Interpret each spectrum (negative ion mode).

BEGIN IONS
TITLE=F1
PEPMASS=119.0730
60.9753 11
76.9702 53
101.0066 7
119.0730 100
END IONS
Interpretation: Reads as inorganic or metal-containing ion. Estimated probability 0.80. The spectrum may be mixed. It comes off at 8.3 min. Collision energy 77.

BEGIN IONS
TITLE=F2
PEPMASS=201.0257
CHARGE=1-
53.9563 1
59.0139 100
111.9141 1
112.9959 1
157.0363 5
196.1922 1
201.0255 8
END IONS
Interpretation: Formula candidates: C5H13O4S2- 0.20. It comes off at 8.3 min. Collision energy 77.

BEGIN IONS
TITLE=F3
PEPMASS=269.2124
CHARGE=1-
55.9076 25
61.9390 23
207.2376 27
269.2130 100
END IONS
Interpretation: Ion formula probably C16H29O3-. It comes off at 8.2 min. Collision energy 77.

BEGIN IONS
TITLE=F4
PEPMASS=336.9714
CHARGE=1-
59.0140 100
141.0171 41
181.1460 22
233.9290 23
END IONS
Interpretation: Likely salt cluster ion: C6H12O10PNaK-. Estimated probability 0.82. It comes off at 8.2 min. Collision energy 77.

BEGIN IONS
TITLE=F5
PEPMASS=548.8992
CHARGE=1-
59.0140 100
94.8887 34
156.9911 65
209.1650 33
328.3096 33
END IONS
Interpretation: Likely salt cluster ion: C6H8O14F6P2Na3-. This scan alone may not settle the call. Estimated probability 0.85. It comes off at 8.2 min. Collision energy 77.

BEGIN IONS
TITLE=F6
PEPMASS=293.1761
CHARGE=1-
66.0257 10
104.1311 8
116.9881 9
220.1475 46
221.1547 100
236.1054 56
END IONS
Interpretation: Formula candidates: C17H25O4- 0.90. It comes off at 8.2 min. Collision energy 77.

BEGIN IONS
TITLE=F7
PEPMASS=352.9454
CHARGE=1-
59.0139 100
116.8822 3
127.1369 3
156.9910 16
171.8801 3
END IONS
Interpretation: Ion formula probably C9H5O13S-. This scan alone may not settle the call. It comes off at 8.2 min. Collision energy 77.

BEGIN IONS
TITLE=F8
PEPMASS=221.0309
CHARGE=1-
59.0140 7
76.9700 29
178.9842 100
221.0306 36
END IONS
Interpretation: Reads as inorganic or metal-containing ion. Estimated probability 0.80. It comes off at 8.3 min. Collision energy 77.

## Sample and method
Acquired on: Thermo Orbitrap Exploris 240
Preparation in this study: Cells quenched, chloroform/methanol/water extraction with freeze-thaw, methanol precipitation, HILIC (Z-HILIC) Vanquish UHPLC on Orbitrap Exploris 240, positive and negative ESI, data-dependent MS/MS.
Run type: pooled QC
Run details: material: Bacterial cells
Data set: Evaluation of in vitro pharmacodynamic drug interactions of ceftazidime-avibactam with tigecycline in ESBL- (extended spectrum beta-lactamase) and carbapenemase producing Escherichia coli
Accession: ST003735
